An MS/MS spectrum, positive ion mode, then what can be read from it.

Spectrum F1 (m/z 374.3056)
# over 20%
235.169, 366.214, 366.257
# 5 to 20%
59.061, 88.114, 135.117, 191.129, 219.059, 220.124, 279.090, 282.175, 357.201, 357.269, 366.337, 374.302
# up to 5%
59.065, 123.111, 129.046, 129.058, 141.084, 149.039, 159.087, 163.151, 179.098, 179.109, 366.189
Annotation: Fragments with one fitting formula: 135.117 C10H15+, 59.061 C2H7N2+. It comes off at 144 s.

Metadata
Sample origin: Mus musculus
Genotype: ABCA1/ABCG1 double knockout, macrophage specific (LysM Cre)
Time: 1 year old
Sex: female
Method: QTOF positive mode
Material: retinal tissue
Dataset: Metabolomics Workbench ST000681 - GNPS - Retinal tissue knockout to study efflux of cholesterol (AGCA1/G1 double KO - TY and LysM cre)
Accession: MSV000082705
